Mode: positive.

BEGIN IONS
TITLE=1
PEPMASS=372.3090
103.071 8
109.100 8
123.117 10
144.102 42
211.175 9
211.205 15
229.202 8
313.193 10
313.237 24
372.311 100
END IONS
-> Composition C21H42NO4+; not identified further. Retention 330 s.

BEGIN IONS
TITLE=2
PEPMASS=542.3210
121.103 8
142.937 11
146.981 100 C2H5NaO4P+
184.075 16 C12H10NO+
337.274 67 C21H37O3+
338.275 23
483.194 9
483.247 49 C23H41NaO7P+ (C3H9N lost)
484.249 16
542.318 9 C26H50NNaO7P+ precursor
END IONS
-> Likely formula C26H50NO7P ([M+Na]+, ion C26H50NNaO7P+). Confidence 0.95. Retention 340 s.

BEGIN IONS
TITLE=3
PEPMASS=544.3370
104.087 9
104.107 57 C5H14NO+
105.110 9
146.980 30
184.071 20
339.286 22
485.262 100 C23H43NaO7P+ (C3H9N lost)
486.268 35
487.275 10
544.342 13 C26H52NNaO7P+ precursor
END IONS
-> Likely formula C26H52NO7P ([M+Na]+, ion C26H52NNaO7P+). Class: Glycerophospholipids. Confidence 0.94. Retention 364 s.

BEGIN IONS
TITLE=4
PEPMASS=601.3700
147.116 13 C11H15+
159.115 15 C12H15+
184.070 16
199.022 96 C8H7O6+
217.031 100 C6H10NaO7+
257.152 22
367.335 37 C27H43+
381.307 17
385.350 14
427.314 15
END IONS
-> Ion formula probably C33H54NaO8+. Confidence 0.87. Retention 397 s.

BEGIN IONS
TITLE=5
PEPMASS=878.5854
146.977 16
184.072 100
185.078 6
336.936 8
553.252 10 C26H43NaO9P+
627.534 13
808.583 9
810.560 13
810.609 14
811.610 10
END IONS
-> Ion formula probably C47H86NNaO10P+. This ion alone may not settle the call. Confidence 0.81. Retention 442 s.

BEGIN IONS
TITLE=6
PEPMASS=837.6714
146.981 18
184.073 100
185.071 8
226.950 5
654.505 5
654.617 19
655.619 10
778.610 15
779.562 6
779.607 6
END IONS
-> Ion formula probably C47H93N2NaO6P+. The selected precursor is its M+2 isotope peak. Confidence 0.72. Retention 444 s.

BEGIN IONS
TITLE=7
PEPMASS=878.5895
146.981 45 C2H5NaO4P+
184.072 100
627.490 11
627.540 16 C36H77NaO4P+
628.537 14 C35H76NNaO4P+
751.515 19
752.529 10
810.569 20
810.614 39
811.612 23
END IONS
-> Ion formula probably C47H86NNaO10P+. This ion alone may not settle the call. Confidence 0.86. Retention 477 s.

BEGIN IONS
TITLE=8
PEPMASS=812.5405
146.982 30
184.073 100 C5H15NO4P+
304.089 9
500.309 9
541.384 15
611.461 9 C32H68O8P+
627.529 11
629.475 17
665.378 18
724.449 18 C39H67NO9P+ (C5H12O lost)
END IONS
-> Likely formula C44H78NO10P ([M+H]+, ion C44H79NO10P+). A better scan would help confirm this. Confidence 0.70. Retention 482 s.

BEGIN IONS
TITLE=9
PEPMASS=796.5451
146.980 10 C3HNO6+•
184.073 100
185.074 15
186.075 9
613.480 25
614.432 3
614.485 10
737.481 10
738.484 4
796.549 5 C42H80NNaO9P+ precursor
END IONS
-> Ion formula probably C42H80NNaO9P+. Confidence 0.64. Retention 482 s.

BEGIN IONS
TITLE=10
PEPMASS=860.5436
146.982 51
184.074 100 C5H15NO4P+
245.016 22
304.091 23
441.234 24
591.404 22
632.430 19
677.472 39
678.480 21
715.398 32 C40H60O9P+
END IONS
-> A weak lead: PC 40:8;O3, C48H80NO11P, [M+H-H2O]+. Confidence 0.59. Retention 484 s.

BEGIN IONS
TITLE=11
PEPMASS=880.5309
146.984 61 C4H4O4P+
184.074 100
388.191 26
437.200 100
438.209 24
627.528 35
684.428 23
810.580 28
811.607 26
812.541 48
END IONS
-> Ion formula probably C45H80NNaO12P+. This ion alone may not settle the call. Confidence 0.66. Retention 485 s.

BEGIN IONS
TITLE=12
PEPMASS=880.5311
146.983 49 C4H4O4P+
184.074 100
200.954 12
437.208 53
438.212 13
627.505 20
751.538 22
810.591 31
811.598 26
812.535 23
END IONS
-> Ion formula probably C45H80NNaO12P+. This ion alone may not settle the call. Confidence 0.58. Retention 488 s.

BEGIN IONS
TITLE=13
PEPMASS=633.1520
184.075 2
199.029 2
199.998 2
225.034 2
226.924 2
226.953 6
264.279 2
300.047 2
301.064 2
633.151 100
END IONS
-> Likely siloxane background ion. A better scan would help confirm this. Confidence 0.83. Retention 490 s.

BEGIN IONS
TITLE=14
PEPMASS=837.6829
146.981 44 C2H5NaO4P+
184.072 100
226.951 10
651.369 10
654.617 47
655.612 19
777.537 7
778.613 27
779.617 15
837.677 12 C47H95N2NaO6P+ precursor
END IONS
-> Ion formula probably C47H95N2NaO6P+. Confidence 0.74. Retention 512 s.

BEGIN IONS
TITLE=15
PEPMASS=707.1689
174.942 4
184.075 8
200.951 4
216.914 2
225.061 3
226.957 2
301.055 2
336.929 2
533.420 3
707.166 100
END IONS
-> Likely siloxane background ion. A better scan would help confirm this. Confidence 0.93. Retention 516 s.

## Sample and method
Source given for the study: animalia
Mass spectrometer: maXis
Preparation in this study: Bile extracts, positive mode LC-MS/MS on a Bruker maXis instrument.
Method: positive mode LC-MS/MS, maXis
Material: bile
Study: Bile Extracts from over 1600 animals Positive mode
